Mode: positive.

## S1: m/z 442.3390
59.050:100(C3H7O+) 90.977:7 91.889:8 99.045:11(C5H7O2+) 107.086:6(C8H11+) 117.091:33(C6H13O2+) 125.097:5(C8H13O+) 143.107:7(C8H15O2+) 153.091:10(C9H13O2+) 165.091:5(C10H13O2+) 175.133:13(C9H19O3+) 223.133:4(C13H19O3+) 274.100:4 299.219:4
Assignment: [M+NH4]+ of C21H44O8, probably PPG (7), CC(O)COC(C)COC(C)COC(C)COC(C)COC(C)COC(C)CO. (p = 0.80). Eluted at 3.7 min.
Chance of each structure for C21H44O8 [M+NH4]+: 0.80 PPG (7), CC(O)COC(C)COC(C)COC(C)COC(C)COC(C)COC(C)CO; 0.20 not listed

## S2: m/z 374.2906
91.887:13 105.070:21(C8H9+) 107.086:35(C8H11+) 123.081:16(C8H11O+) 125.096:21(C8H13O+) 127.112:25(C8H15O+) 155.107:28(C9H15O2+) 175.148:22(C13H19+ (C7H21NO5 lost)) 193.159:50(C13H21O+ (C7H19NO4 lost)) 211.169:73(C13H23O2+ (C7H17NO3 lost)) 275.200:14(C18H27O2+ (C2H13NO3 lost)) 293.211:42 311.222:100 312.226:23
Assignment: Best ion formula, uncertain: C20H40NO5+. This scan alone may not settle the call. (p = 0.76). Eluted at 3.5 min.

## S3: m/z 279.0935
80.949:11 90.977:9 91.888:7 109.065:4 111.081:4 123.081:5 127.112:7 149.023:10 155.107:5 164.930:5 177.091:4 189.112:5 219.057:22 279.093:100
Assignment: Ion formula C18H16OP+; adduct and structure open. This scan alone may not settle the call. Eluted at 3.5 min.

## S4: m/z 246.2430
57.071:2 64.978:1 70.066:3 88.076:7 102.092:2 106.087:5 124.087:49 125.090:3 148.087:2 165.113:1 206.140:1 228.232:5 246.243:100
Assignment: Ion formula C14H32NO2+; adduct and structure open. Eluted at 3.7 min.

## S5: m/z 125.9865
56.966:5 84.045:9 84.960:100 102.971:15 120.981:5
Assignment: Likely calcium adduct ion: CaC3H4NO2+. (p = 0.65). Eluted at 3.6 min.

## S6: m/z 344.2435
99.045:40(C5H7O2+) 127.112:29(C8H15O+) 149.096:23(C10H13O+ (C8H21NO4 lost)) 155.107:20(C9H15O2+ (C9H19NO3 lost)) 163.112:12(C11H15O+ (C7H19NO4 lost)) 205.122:71 206.126:13 223.133:100 224.136:16 273.185:15(C18H25O2+ (H9NO3 lost)) 291.195:58(C18H27O3+ (2 H2O + NH3 lost)) 292.199:15 309.206:71(C18H29O4+ (H2O + NH3 lost)) 310.210:13
Assignment: C18H34NO5+; most likely C18H30O5 as [M+NH4]+. No structure assigned. (p = 0.89). Eluted at 3.8 min.

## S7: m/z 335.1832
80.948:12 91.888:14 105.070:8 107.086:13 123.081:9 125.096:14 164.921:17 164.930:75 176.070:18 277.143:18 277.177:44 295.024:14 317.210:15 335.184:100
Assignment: Ion formula C17H28NaO5+; adduct and structure open. Another ion of the same compound would help confirm this. Eluted at 3.6 min.

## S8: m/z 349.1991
82.946:6 90.977:8 91.888:8 93.070:9(C7H9+) 95.086:7(C7H11+) 99.081:6(C6H11O+) 107.086:7(C8H11+) 123.081:8(C8H11O+) 153.091:7(C9H13O2+ (C9H17NaO3 lost)) 183.102:6(C10H15O3+ (C8H15NaO2 lost)) 194.115:21 293.174:6(C15H26NaO4+ (C3H4O lost)) 333.206:7 349.199:100(C18H30NaO5+ precursor)
Assignment: Best ion formula, uncertain: C18H30NaO5+. Another ion of the same compound would help confirm this. (p = 0.71). Eluted at 3.7 min.

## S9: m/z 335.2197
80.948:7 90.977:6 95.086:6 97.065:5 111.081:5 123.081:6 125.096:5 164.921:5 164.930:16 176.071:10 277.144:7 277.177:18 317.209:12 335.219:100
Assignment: Ion formula C18H32NaO4+; adduct and structure open. This scan alone may not settle the call. Eluted at 3.6 min.

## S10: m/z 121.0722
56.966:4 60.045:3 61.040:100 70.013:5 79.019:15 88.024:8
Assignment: Best ion formula, uncertain: C2H9N4O2+. (p = 0.90). Eluted at 3.5 min.

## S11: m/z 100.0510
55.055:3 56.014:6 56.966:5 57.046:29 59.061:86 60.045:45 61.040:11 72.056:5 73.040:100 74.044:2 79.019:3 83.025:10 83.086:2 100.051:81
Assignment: Neutral losses: HCN to 73.040, HNCO to 57.046. Small ions: 83.025 C3H3N2O+. Eluted at 3.5 min.

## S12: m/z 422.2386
83.086:34(C6H11+) 111.081:31(C7H11O+) 114.066:25 125.096:21(C8H13O+) 143.070:23(C7H11O3+) 157.086:25(C8H13O3+) 175.097:31(C8H15O4+) 189.112:19(C9H17O4+) 213.112:100(C11H17O4+) 217.107:38(C10H17O5+) 227.128:37(C12H19O4+ (C7H17NO5 lost)) 231.123:42(C11H19O5+ (C8H17NO4 lost)) 245.138:36(C12H21O5+ (C7H15NO4 lost)) 387.201:45
Assignment: Best ion formula, uncertain: C19H36NO9+. Eluted at 3.6 min.

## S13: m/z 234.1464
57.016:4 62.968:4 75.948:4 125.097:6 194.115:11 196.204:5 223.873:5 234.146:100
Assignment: Ion formula C12H21NNaO2+; adduct and structure open. Another ion of the same compound would help confirm this. Eluted at 3.5 min.

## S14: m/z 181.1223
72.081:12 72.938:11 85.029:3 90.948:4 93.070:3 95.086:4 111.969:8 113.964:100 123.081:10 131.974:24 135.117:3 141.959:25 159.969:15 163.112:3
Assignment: Ion formula C11H17O2+; adduct and structure open. Another ion of the same compound would help confirm this. Much of the strong signal is not assigned to this ion. Eluted at 3.5 min.

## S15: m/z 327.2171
95.086:23(C7H11+) 99.045:29(C5H7O2+) 107.086:29(C8H11+) 109.102:25(C8H13+) 125.096:22(C8H13O+) 127.112:27(C8H15O+) 145.050:26(C6H9O4+ (C12H22O lost)) 149.060:100(C9H9O2+ (C9H22O3 lost)) 153.091:25(C9H13O2+ (C9H18O3 lost)) 155.107:44(C9H15O2+ (C9H16O3 lost)) 163.112:60(C11H15O+ (C7H16O4 lost)) 249.185:41(C16H25O2+ (C2H6O3 lost)) 291.196:23(C18H27O3+ (2 H2O lost)) 293.175:28(C17H25O4+ (CH6O lost))
Assignment: C18H31O5+; most likely C18H30O5 as [M+H]+. No structure assigned. (p = 0.88). Eluted at 3.7 min.

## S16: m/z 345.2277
71.086:44(C5H11+) 81.070:34(C6H9+) 93.070:37(C7H9+) 99.081:35(C6H11O+) 107.086:56(C8H11+) 123.081:56(C8H11O+) 125.096:34(C8H13O+) 131.085:40(C10H11+) 149.096:45(C10H13O+ (C8H20O5 lost)) 151.111:37(C10H15O+ (C8H18O5 lost)) 153.091:53(C9H13O2+ (C9H20O4 lost)) 163.112:96(C11H15O+ (C7H18O5 lost)) 249.185:100(C16H25O2+ (C2H8O4 lost)) 293.211:37
Assignment: Best ion formula, uncertain: C18H33O6+. (p = 0.81). Eluted at 3.7 min.

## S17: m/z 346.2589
107.086:28(C8H11+) 109.102:21(C8H13+) 123.081:24(C8H11O+) 125.096:39(C8H13O+) 127.112:43(C8H15O+) 151.112:21(C10H15O+ (C8H21NO4 lost)) 155.107:40(C9H15O2+ (C9H21NO3 lost)) 175.148:26(C13H19+ (C5H17NO5 lost)) 193.159:55 211.169:81(C13H23O2+ (C5H13NO3 lost)) 275.201:41(C18H27O2+ (H9NO3 lost)) 293.211:63(C18H29O3+ (2 H2O + NH3 lost)) 311.222:100 312.225:25
Assignment: C18H36NO5+; most likely C18H32O5 as [M+NH4]+. No structure assigned. (p = 0.92). Eluted at 3.6 min.

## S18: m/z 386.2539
99.044:16(C5H7O2+) 125.096:13(C8H13O+) 151.076:12(C9H11O2+) 167.107:18(C10H15O2+) 181.122:14(C11H17O2+) 183.102:32(C10H15O3+) 189.128:14(C13H17O+ (C7H19NO5 lost)) 209.117:12(C12H17O3+ (C8H19NO3 lost)) 275.165:10(C17H23O3+ (C3H13NO3 lost)) 293.175:47(C17H25O4+ (C3H11NO2 lost)) 315.195:10 333.206:38(C20H29O4+ (2 H2O + NH3 lost)) 351.217:100(C20H31O5+ (H2O + NH3 lost)) 352.220:16
Assignment: Best ion formula, uncertain: C20H36NO6+. (p = 0.85). Eluted at 3.8 min.

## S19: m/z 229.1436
81.071:26(C6H9+ (C6H12O4 lost)) 86.061:17 97.065:9(C6H9O+ (C6H12O3 lost)) 105.070:18(C8H9+ (C4H12O4 lost)) 119.086:22(C9H11+ (C3H10O4 lost)) 121.102:18(C9H13+ (C3H8O4 lost)) 123.117:22(C9H15+ (C3H6O4 lost)) 147.117:90(C11H15+ (CH6O4 lost)) 148.120:15 157.101:16(C12H13+ (H8O4 lost)) 165.128:45(C11H17O+ (CH2O2 + H2O lost)) 175.112:18(C12H15O+ (3 H2O lost)) 195.138:21 229.144:100(C12H21O4+ precursor)
Assignment: Likely the lipid FA 12:2;O2 (C12H20O4, [M+H]+). (p = 0.73). Eluted at 3.6 min.

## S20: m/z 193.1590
81.070:7(C6H9+ (C7H12O lost)) 93.070:21(C7H9+ (C6H12O lost)) 95.086:8(C7H11+ (C6H10O lost)) 105.070:8(C8H9+ (C5H12O lost)) 107.086:19(C8H11+ (C5H10O lost)) 119.086:18(C9H11+ (C4H10O lost)) 133.101:37(C10H13+ (C3H8O lost)) 135.044:11 135.117:100(C10H15+ (C3H6O lost)) 136.120:11 137.096:5(C9H13O+ (C4H8 lost)) 175.148:39(C13H19+ (H2O lost)) 176.152:6 193.159:14(C13H21O+ precursor)
Assignment: C13H21O+; most likely C13H20O as [M+H]+. No structure assigned. (p = 0.79). Eluted at 3.7 min.
Chance of each structure for C13H20O [M+H]+: 0.10 Ionone, CC(=O)C=CC1C(C)=CCCC1(C)C; 0.05 1-(3-methyl-6-prop-1-en-2-ylcyclohex-2-en-1-yl)propan-2-one, C=C(C)C1CCC(C)=CC1CC(C)=O; 0.04 pseudoionone, CC(=O)C=CC=C(C)CCC=C(C)C; 0.81 not listed

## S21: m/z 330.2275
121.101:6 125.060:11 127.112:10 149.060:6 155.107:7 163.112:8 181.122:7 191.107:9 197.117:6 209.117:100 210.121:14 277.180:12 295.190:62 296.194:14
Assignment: C17H32NO5+; most likely C17H28O5 as [M+NH4]+. No structure assigned. Much of the strong signal is not assigned to this ion. Eluted at 3.6 min.

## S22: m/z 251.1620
80.949:2 91.889:2 103.860:1 107.086:4(C8H11+ (C5H13NaO3 lost)) 123.081:2(C8H11O+ (C5H13NaO2 lost)) 131.086:2(C10H11+ (C3H13NaO3 lost)) 133.101:2(C10H13+ (C3H11NaO3 lost)) 157.102:2 179.036:1 192.104:1 227.908:1 233.152:4(C13H22NaO2+ (H2O lost)) 234.146:4 251.162:100(C13H24NaO3+ precursor)
Assignment: Best ion formula, uncertain: C13H24NaO3+. This scan alone may not settle the call. (p = 0.69). Eluted at 3.6 min.

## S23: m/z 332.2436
95.086:14(C7H11+) 107.086:15(C8H11+) 109.065:48(C7H9O+) 125.096:16(C8H13O+) 127.112:24(C8H15O+) 149.060:31(C9H9O2+ (C8H25NO3 lost)) 155.107:38(C9H15O2+ (C8H19NO3 lost)) 175.112:21(C12H15O+ (C5H19NO4 lost)) 193.159:20 211.169:31(C13H23O2+ (C4H11NO3 lost)) 261.185:18(C17H25O2+ (H9NO3 lost)) 279.195:100(C17H27O3+ (2 H2O + NH3 lost)) 297.206:24(C17H29O4+ (H2O + NH3 lost)) 299.149:18
Assignment: C17H34NO5+; most likely C17H30O5 as [M+NH4]+. No structure assigned. (p = 0.74). Eluted at 3.5 min.

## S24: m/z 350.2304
90.977:12 93.071:17(C7H9+) 99.045:27(C5H7O2+) 107.086:15(C8H11+) 109.065:13(C7H9O+) 125.096:12(C8H13O+) 149.097:15(C10H13O+) 175.073:14(C9H12NaO2+ (C9H21NO2 lost)) 183.102:27(C10H15O3+ (C8H18NNaO lost)) 189.128:12(C13H17O+ (C5H16NNaO3 lost)) 209.118:14(C12H17O3+ (C6H16NNaO lost)) 293.174:25(C15H26NaO4+ (C3H7N lost)) 333.206:33 350.230:100(C18H33NNaO4+ precursor)
Assignment: Ion formula C18H33NNaO4+; adduct and structure open. This scan alone may not settle the call. (p = 0.90). Eluted at 3.7 min.

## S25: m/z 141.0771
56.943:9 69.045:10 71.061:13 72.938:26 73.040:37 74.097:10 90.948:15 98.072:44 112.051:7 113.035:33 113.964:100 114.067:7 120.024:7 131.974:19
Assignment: Best ion formula, uncertain: C5H9N4O+. Much of the strong signal is not assigned to this ion. Eluted at 3.5 min.

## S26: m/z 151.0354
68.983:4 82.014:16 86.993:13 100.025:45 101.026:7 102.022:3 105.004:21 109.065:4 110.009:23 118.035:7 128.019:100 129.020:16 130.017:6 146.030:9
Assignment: Likely magnesium adduct ion: MgC5H7N2O2+. (p = 0.79). Eluted at 3.5 min.

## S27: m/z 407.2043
90.977:9 107.086:12(C8H11+) 111.045:7(C6H7O2+) 125.096:17(C8H13O+) 135.081:8(C9H11O+) 171.101:9(C9H15O3+) 203.091:15(C9H15O5+) 227.128:18(C12H19O4+ (C8H13NaO3 lost)) 233.115:9(C12H18NaO3+ (C8H14O4 lost)) 245.139:25(C12H21O5+ (C8H11NaO2 lost)) 251.125:100(C12H20NaO4+ (C8H12O3 lost)) 252.129:21 293.136:17(C14H22NaO5+ (C6H10O2 lost)) 407.204:91(C20H32NaO7+ precursor)
Assignment: C20H32NaO7+; most likely C20H32O7 as [M+Na]+. No structure assigned. (p = 0.76). Eluted at 3.5 min.

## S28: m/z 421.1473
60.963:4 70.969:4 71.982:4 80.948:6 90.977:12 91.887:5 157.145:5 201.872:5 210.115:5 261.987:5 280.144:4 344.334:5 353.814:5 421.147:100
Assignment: Ion formula C19H26NaO9+; adduct and structure open. Another ion of the same compound would help confirm this. Eluted at 3.8 min.

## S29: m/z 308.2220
95.086:3(C7H11+) 99.044:7(C5H7O2+) 109.065:4(C7H9O+ (C11H21NO2 lost)) 121.101:3(C9H13+ (C9H17NO3 lost)) 123.081:5(C8H11O+ (C10H19NO2 lost)) 125.096:4(C8H13O+ (C10H17NO2 lost)) 127.075:3(C7H11O2+ (C11H19NO lost)) 135.117:3(C10H15+ (C8H15NO3 lost)) 163.112:3(C11H15O+ (C7H15NO2 lost)) 183.102:3(C10H15O3+ (C8H15N lost)) 290.211:20 291.197:5(C18H27O3+ (NH3 lost)) 291.213:5 308.222:100(C18H30NO3+ precursor)
Assignment: Ion formula C18H30NO3+; adduct and structure open. (p = 1.00). Eluted at 3.5 min.

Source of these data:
Organism listed for the study: Homo sapiens
Instrument: Q Exactive
Study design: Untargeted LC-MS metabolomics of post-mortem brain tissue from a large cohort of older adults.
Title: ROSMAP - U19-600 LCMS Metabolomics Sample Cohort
Keywords: brain
Accession: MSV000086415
